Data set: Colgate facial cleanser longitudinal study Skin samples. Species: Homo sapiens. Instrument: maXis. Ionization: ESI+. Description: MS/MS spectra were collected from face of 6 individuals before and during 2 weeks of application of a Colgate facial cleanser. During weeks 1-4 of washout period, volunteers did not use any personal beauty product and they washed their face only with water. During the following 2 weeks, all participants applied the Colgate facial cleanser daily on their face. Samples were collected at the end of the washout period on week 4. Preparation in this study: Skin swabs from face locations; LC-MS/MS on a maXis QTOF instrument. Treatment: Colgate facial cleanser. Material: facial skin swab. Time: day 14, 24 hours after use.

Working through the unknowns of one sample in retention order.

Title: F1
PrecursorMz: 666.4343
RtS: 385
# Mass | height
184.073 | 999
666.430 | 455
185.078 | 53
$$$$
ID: Tentatively the lipid PC 25:1;O2 (C33H64NO10P, [M+H]+).
Peak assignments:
184.073 = C5H15NO4P+
666.430 = C33H65NO10P+ (precursor)

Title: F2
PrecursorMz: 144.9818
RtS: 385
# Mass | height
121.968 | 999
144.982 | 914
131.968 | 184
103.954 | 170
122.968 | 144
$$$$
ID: Reads as inorganic or metal-containing ion.

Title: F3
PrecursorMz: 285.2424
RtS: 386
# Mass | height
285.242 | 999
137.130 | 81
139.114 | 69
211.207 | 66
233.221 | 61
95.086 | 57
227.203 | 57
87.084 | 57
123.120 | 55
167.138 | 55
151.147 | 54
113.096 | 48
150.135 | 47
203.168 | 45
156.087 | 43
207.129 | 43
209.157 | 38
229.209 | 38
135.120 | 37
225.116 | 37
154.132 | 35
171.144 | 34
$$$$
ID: Ion formula probably C17H33O3+.

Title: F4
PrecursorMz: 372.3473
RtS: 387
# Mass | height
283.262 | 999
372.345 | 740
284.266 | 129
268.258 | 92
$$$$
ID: Tentatively 2-hexadecanoyloxyethyl-(2-hydroxyethyl)-dimethylazanium, CCCCCCCCCCCCCCCC(=O)OCC[N+](C)(C)CCO or a related isomer (C22H46NO3, [M]+).
Peak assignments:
283.262 = C18H35O2+ (loss of C4H11NO)
372.345 = C22H46NO3+ (precursor)
Ranked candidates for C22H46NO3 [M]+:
2-hexadecanoyloxyethyl-(2-hydroxyethyl)-dimethylazanium, CCCCCCCCCCCCCCCC(=O)OCC[N+](C)(C)CCO 66%
not listed 34%

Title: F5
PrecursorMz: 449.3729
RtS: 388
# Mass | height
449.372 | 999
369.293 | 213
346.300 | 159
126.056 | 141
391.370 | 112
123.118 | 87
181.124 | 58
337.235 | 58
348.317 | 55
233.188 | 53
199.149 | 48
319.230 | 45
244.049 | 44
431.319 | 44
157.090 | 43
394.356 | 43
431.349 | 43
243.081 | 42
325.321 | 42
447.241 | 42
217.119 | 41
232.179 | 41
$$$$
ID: Ion formula probably C25H50N2NaO3+. Another ion of the same compound would help confirm this.

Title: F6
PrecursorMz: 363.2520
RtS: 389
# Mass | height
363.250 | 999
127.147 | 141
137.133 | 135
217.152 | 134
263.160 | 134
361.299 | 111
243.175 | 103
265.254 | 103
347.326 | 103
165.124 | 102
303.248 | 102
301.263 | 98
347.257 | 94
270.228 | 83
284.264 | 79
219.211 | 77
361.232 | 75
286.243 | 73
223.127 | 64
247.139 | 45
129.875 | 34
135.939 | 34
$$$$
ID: Ion formula probably C22H35O4+.

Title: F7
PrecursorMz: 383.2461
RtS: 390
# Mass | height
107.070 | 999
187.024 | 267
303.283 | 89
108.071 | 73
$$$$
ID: [M+H]+ of C18H38O6S; probably 2-(2-tetradecoxyethoxy)ethyl hydrogen sulfate, CCCCCCCCCCCCCCOCCOCCOS(=O)(=O)O or a near isomer. Likely class: Organic sulfuric acids and derivatives. A better scan would help confirm this.
Peak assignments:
107.070 = C4H11O3+
Ranked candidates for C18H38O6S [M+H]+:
2-(2-tetradecoxyethoxy)ethyl hydrogen sulfate, CCCCCCCCCCCCCCOCCOCCOS(=O)(=O)O 70%
not listed 30%

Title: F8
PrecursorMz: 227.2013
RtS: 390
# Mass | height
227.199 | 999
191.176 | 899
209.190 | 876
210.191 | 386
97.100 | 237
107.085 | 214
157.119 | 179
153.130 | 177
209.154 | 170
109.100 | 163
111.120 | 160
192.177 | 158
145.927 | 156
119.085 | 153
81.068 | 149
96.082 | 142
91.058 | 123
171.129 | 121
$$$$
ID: Ion formula C14H27O2+; adduct and structure open. A better scan would help confirm this. Some main peaks are unassigned, so the spectrum may be mixed.
